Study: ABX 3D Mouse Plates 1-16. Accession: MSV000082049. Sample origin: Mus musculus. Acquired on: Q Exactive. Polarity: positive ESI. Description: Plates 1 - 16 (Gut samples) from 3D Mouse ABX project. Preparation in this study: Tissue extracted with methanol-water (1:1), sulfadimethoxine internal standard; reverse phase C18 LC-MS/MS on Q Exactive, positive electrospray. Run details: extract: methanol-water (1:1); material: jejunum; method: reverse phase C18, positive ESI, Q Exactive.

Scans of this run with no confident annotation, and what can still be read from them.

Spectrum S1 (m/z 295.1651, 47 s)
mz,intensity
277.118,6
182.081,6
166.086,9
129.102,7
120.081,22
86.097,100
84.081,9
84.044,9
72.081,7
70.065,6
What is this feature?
Likely H-Leu-Tyr-OH, CC(C)CC(N)C(=O)NC(Cc1ccc(O)cc1)C(=O)O or a close isomer (C15H22N2O4, [M+H]+). Class: Carboxylic acids and derivatives. Confidence 0.86.
Ranked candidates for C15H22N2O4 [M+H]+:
Ile-Tyr, CCC(C)C(N)C(=O)NC(Cc1ccc(O)cc1)C(=O)O: 0.27
H-Leu-Tyr-OH, CC(C)CC(N)C(=O)NC(Cc1ccc(O)cc1)C(=O)O: 0.11
other: 0.62
Peak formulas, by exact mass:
182.081 = C9H12NO3+
166.086 = C9H12NO2+
129.102 = C6H13N2O+
120.081 = C8H10N+
86.097 = C5H12N+
84.081 = C5H10N+
84.044 = C4H6NO+
72.081 = C4H10N+
70.065 = C4H8N+

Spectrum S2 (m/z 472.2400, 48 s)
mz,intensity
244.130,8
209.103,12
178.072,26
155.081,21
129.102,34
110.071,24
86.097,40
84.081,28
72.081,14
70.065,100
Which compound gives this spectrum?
C20H34N5O8+; most likely C20H33N5O8 as [M+H]+. No structure assigned. Class: Polypeptides. A better scan would help confirm this. Confidence 0.93.
Peak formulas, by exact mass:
244.130 = C10H18N3O4+
178.072 = C7H8N5O+
155.081 = C7H11N2O2+
129.102 = C6H13N2O+
110.071 = C5H8N3+
86.097 = C5H12N+
84.081 = C5H10N+
72.081 = C4H10N+
70.065 = C4H8N+

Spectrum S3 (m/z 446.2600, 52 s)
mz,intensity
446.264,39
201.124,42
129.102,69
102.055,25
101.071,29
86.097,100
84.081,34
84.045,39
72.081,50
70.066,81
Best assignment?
C19H36N5O7+; most likely C19H35N5O7 as [M+H]+. No structure assigned. A better scan would help confirm this. Confidence 0.78.
Ranked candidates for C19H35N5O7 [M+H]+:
CC(C)CC(NC(=O)C(CO)NC(=O)C(CCC(N)=O)NC(=O)C(N)C(C)C)C(=O)O (in silico): 0.07
CCC(C)C(NC(=O)C(CO)NC(=O)C(CCC(N)=O)NC(=O)C(N)C(C)C)C(=O)O (in silico): 0.04
other: 0.89
Peak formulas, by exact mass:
446.264 = C19H36N5O7+ (precursor)
201.124 = C9H17N2O3+
129.102 = C6H13N2O+
102.055 = C4H8NO2+
101.071 = C4H9N2O+
86.097 = C5H12N+
84.081 = C5H10N+
84.045 = C4H6NO+
72.081 = C4H10N+
70.066 = C4H8N+
